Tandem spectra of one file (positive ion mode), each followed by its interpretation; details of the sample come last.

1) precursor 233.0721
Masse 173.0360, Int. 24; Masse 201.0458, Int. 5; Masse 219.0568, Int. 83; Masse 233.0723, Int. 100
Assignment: Probably not a sample metabolite as such: calcium adduct ion, CaC11H15NO2+. Confidence 0.71. Retention time: 3.3 min.

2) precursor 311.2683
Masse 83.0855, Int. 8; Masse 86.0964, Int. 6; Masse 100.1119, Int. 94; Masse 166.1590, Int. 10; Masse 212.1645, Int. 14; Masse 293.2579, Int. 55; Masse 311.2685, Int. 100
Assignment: [M+H]+ of C18H34N2O2; best candidate, uncertain: 1,8-diazacycloicosane-9,20-dione, O=C1CCCCCCCCCCC(=O)NCCCCCCN1. Confidence 0.52. Retention time: 3.3 min.
Fragment ions: 83.0855 = C6H11+; 86.0964 = C5H12N+; 100.1119 = C6H14N+; 166.1590 = C11H20N+; 212.1645 = C12H22NO2+ (loss of C6H13N); 293.2579 = C18H33N2O+ (loss of H2O); 311.2685 = C18H35N2O2+ precursor
Ranked candidates for C18H34N2O2 [M+H]+: 1,8-diazacycloicosane-9,20-dione, O=C1CCCCCCCCCCC(=O)NCCCCCCN1: 0.52; not listed: 0.48

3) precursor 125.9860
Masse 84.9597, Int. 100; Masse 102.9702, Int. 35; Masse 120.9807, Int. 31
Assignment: Probably not a sample metabolite as such: calcium adduct ion, CaC3H4NO2+. Confidence 0.65. Retention time: 3.4 min.

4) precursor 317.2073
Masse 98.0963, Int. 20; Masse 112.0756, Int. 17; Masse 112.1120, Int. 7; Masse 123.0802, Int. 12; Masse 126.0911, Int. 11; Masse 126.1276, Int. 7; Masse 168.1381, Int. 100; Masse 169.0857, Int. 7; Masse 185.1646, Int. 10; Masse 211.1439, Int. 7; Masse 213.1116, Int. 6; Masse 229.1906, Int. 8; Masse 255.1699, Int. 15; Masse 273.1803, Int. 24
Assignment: Ion C15H29N2O5+, likely [M+H]+ of C15H28N2O5; structure open. Class: Carboxylic acids and derivatives. Confidence 0.73. Retention time: 3.5 min.
Fragment ions: 98.0963 = C6H12N+; 112.0756 = C6H10NO+; 112.1120 = C7H14N+; 123.0802 = C8H11O+; 126.0911 = C7H12NO+; 126.1276 = C8H16N+; 168.1381 = C10H18NO+; 169.0857 = C9H13O3+; 185.1646 = C10H21N2O+; 211.1439 = C11H19N2O2+; 213.1116 = C11H17O4+; 229.1906 = C12H25N2O2+ (loss of C3H4O3); 255.1699 = C13H23N2O3+ (loss of C2H6O2); 273.1803 = C13H25N2O4+ (loss of C2H4O)

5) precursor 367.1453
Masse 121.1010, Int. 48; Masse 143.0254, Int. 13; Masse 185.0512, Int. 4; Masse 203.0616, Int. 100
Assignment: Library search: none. Tentative formulas, best first: C21H20FN2O3+ (100% of fragment height). Fragments with one fitting formula: 121.1010 C9H13+. Retention time: 3.5 min.

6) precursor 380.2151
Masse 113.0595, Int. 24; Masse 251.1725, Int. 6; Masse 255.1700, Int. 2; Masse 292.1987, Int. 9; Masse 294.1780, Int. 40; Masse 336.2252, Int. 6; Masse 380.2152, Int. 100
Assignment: Ion formula probably C17H31N3NaO5+. Confidence 0.68. Retention time: 3.5 min.
Fragment ions: 113.0595 = C6H9O2+; 251.1725 = C12H24N2NaO2+; 255.1700 = C13H23N2O3+; 292.1987 = C14H27N3NaO2+ (loss of C3H4O3); 294.1780 = C13H25N3NaO3+ (loss of C4H6O2); 336.2252 = C16H31N3NaO3+ (loss of CO2); 380.2152 = C17H31N3NaO5+ precursor

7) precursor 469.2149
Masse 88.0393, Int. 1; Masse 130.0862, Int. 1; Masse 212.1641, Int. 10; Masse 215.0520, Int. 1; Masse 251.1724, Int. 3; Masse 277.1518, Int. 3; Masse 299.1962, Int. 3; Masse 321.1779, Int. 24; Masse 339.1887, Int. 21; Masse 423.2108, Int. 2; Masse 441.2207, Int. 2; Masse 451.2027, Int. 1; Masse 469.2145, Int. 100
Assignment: Ion C20H34N2NaO9+, likely [M+Na]+ of C20H34N2O9; structure open. Class: Carboxylic acids and derivatives. Confidence 0.87. Retention time: 3.5 min.
Fragment ions: 88.0393 = C3H6NO2+; 130.0862 = C6H12NO2+; 212.1641 = C12H22NO2+; 215.0520 = C7H12NaO6+; 251.1724 = C12H24N2NaO2+; 277.1518 = C13H22N2NaO3+; 299.1962 = C15H27N2O4+; 321.1779 = C15H26N2NaO4+; 339.1887 = C15H28N2NaO5+; 423.2108 = C19H32N2NaO7+ (loss of CH2O2); 441.2207 = C19H34N2NaO8+ (loss of CO); 469.2145 = C20H34N2NaO9+ precursor

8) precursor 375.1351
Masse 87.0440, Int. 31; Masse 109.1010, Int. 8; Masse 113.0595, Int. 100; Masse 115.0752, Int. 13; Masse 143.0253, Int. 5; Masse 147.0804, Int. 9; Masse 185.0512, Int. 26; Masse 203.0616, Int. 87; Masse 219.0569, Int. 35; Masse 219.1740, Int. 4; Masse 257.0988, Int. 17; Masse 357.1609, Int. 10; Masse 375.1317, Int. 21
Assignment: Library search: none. Tentative formulas, best first: C20H24O5P+ (79% of fragment height). Under C20H24O5P+: peaks explained: 147.0804 C10H11O+, 115.0752 C6H11O2+, 113.0595 C6H9O2+, 109.1010 C8H13+, 87.0440 C4H7O2+. Retention time: 3.5 min.

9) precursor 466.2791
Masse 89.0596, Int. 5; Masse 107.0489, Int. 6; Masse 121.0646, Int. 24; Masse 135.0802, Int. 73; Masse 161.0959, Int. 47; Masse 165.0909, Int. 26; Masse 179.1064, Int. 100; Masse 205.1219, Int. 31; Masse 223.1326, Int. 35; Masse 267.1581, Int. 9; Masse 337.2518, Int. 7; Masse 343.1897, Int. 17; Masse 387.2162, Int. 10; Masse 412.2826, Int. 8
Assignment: Tentatively CC(C)(c1ccc(OCCOCCO)cc1)c1ccc(OCCOCCO)c(CCO)c1 or a related isomer (C25H36O7, [M+NH4]+). Confidence 0.51. Retention time: 3.5 min.
Fragment ions: 107.0489 = C7H7O+; 121.0646 = C8H9O+; 135.0802 = C9H11O+; 161.0959 = C11H13O+; 165.0909 = C10H13O2+; 179.1064 = C11H15O2+; 205.1219 = C13H17O2+; 223.1326 = C13H19O3+; 267.1581 = C15H23O4+; 337.2518 = C24H33O+; 387.2162 = C23H31O5+ (loss of C2H9NO2)

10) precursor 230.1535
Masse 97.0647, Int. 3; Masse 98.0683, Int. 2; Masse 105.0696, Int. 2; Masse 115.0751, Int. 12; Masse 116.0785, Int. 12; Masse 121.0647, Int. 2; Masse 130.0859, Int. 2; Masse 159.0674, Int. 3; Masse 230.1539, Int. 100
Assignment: Ion formula probably C15H20NO+. Retention time: 3.5 min.

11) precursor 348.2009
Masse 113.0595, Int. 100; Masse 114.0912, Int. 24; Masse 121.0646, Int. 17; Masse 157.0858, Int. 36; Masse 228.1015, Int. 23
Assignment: Ion formula probably C16H30NO7+. Confidence 0.74. Retention time: 3.6 min.
Fragment ions: 113.0595 = C6H9O2+; 114.0912 = C6H12NO+; 121.0646 = C8H9O+; 157.0858 = C8H13O3+
Ranked candidates for C16H26O7 [M+NH4]+: Tetraethylene glycol dimethacrylate, C=C(C)C(=O)OCCOCCOCCOCCOC(=O)C(=C)C: 0.30; not listed: 0.70

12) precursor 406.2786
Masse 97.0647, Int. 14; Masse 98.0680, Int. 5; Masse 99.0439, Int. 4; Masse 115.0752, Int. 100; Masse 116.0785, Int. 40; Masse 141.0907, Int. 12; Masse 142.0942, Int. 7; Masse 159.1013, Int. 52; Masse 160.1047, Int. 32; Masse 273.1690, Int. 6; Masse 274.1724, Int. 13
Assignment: Ion formula probably C20H40NO7+. Confidence 0.63. Retention time: 3.6 min.
Fragment ions: 97.0647 = C6H9O+; 99.0439 = C5H7O2+; 115.0752 = C6H11O2+; 141.0907 = C8H13O2+; 159.1013 = C8H15O3+; 273.1690 = C14H25O5+

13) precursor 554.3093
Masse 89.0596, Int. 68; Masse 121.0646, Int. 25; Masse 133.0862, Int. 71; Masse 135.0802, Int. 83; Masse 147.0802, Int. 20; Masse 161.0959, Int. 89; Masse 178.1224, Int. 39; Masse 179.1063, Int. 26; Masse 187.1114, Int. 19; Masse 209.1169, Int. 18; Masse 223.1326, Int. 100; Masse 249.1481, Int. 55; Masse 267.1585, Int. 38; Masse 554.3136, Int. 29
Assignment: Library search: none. Tentative formulas, best first: C32H44NO7+ (100% of fragment height). The first would be C32H43NO7 as [M+H]+. Under C32H44NO7+: peaks explained: 267.1585 C15H23O4+, 249.1481 C15H21O3+, 223.1326 C13H19O3+, 209.1169 C12H17O3+, 187.1114 C13H15O+, 179.1063 C11H15O2+, 178.1224 C11H16NO+, 161.0959 C11H13O+, 147.0802 C10H11O+, 135.0802 C9H11O+, 121.0646 C8H9O+. Retention time: 3.6 min.

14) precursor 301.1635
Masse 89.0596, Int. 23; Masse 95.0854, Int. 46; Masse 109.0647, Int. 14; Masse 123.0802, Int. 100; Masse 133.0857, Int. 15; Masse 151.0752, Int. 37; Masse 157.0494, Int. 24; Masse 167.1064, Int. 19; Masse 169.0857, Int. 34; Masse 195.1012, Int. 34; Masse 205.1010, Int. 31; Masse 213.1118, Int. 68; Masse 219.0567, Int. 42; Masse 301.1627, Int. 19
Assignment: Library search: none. Tentative formulas, best first: C15H25O6+ (78% of fragment height). Fragments with one fitting formula: 157.0494 C7H9O4+, 133.0857 C6H13O3+, 123.0802 C8H11O+, 109.0647 C7H9O+, 95.0854 C7H11+, 89.0596 C4H9O2+. Possible markers: 89.0596 (polyethylene glycol unit). Retention time: 3.6 min.

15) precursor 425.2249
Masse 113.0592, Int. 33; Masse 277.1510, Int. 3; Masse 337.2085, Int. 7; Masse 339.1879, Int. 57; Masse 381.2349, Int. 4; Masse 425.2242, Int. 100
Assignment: Ion C19H34N2NaO7+, likely [M+Na]+ of C19H34N2O7; structure open. Class: Carboxylic acids and derivatives. Confidence 0.88. Retention time: 3.7 min.
Fragment ions: 113.0592 = C6H9O2+; 277.1510 = C13H22N2NaO3+; 337.2085 = C16H30N2NaO4+ (loss of C3H4O3); 339.1879 = C15H28N2NaO5+ (loss of C4H6O2); 381.2349 = C18H34N2NaO5+ (loss of CO2); 425.2242 = C19H34N2NaO7+ precursor
Ranked candidates for C19H34N2O7 [M+Na]+: C=C(C)C(=O)OCCOC(=O)NCC(C)(C)CC(C)CCNC(=O)OCCO: 0.11; C=C(C)C(=O)OCCOC(=O)NCCC(C)CC(C)(C)CNC(=O)OCCO: 0.09; C=C(C)C(=O)OCCOC(=O)NCC(C)CC(C)(C)CCNC(=O)OCCO (in silico): 0.07; C=C(C)C(=O)OCCOC(=O)NCCC(C)(C)CC(C)CNC(=O)OCCO (in silico): 0.06; not listed: 0.67

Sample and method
Organism or sample type: Homo sapiens
Instrument: Q Exactive
Preparation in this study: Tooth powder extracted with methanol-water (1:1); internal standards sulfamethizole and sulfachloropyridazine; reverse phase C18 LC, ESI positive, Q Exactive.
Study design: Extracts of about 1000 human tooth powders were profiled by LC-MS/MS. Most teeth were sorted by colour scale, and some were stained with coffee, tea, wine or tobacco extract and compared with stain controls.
Clinical group: no disease reported
Extract: methanol-water (1:1)
Method: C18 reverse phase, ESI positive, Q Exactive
Material: tooth powder
Data set: phase2 1000 teeth
